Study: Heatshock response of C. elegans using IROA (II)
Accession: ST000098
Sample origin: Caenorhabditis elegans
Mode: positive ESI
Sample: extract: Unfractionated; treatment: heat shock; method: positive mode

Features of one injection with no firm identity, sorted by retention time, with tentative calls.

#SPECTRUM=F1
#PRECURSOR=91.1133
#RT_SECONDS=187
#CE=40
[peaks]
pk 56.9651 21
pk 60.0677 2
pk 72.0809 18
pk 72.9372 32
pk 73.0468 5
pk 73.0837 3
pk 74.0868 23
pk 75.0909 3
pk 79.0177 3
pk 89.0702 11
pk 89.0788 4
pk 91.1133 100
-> Precursor loses NH3 to 74.0868.

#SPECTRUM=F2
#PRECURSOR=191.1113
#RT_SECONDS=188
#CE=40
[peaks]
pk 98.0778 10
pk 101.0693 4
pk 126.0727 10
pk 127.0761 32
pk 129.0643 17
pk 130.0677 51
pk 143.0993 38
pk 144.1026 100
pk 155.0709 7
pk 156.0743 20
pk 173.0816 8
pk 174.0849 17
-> Precursor loses NH3 to 174.0849, H2O + NH3 to 156.0743.

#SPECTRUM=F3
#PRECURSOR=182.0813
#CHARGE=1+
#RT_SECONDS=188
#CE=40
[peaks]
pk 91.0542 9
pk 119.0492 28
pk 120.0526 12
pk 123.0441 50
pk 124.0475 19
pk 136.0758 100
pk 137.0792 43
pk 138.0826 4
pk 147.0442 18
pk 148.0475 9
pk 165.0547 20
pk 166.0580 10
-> Precursor loses NH3 to 165.0547, H2O + NH3 to 147.0442, CH2O2 to 136.0758. Small ions: 136.0758 C8H10NO+, 123.0441 C7H7O2+, 91.0542 C7H7+.

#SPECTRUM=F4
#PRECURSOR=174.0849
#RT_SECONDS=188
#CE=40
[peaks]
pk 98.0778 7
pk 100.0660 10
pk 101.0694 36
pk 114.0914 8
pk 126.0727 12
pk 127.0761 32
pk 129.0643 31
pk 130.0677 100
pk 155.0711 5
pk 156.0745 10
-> Precursor loses CH3NO to 129.0643.

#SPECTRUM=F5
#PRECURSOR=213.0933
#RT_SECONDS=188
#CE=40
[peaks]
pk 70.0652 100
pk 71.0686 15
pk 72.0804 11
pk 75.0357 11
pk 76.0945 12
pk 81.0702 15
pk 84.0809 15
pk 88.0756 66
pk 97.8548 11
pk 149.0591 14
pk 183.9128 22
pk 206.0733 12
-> Small ions: 81.0702 C6H9+.

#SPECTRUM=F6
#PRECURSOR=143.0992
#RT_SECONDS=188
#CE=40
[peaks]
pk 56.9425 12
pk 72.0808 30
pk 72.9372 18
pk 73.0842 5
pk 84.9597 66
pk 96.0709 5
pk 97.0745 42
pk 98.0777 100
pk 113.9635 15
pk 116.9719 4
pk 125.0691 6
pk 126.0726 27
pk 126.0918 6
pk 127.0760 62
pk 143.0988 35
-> Precursor loses CH3NO to 98.0777. The spectrum may be mixed.

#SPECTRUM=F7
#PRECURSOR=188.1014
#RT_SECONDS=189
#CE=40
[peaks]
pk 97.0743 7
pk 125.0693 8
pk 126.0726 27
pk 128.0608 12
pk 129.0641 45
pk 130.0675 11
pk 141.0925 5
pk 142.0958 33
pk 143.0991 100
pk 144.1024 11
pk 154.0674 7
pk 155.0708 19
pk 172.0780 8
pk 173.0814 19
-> Precursor loses CH2O2 to 142.0958.

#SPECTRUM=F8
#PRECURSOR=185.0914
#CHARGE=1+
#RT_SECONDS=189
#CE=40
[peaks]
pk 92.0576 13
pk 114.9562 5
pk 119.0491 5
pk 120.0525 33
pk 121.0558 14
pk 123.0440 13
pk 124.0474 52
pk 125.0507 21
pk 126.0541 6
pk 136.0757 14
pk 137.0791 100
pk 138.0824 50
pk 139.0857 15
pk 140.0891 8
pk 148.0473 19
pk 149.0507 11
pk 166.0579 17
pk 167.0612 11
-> Small ions: 136.0757 C8H10NO+, 123.0440 C7H7O2+.
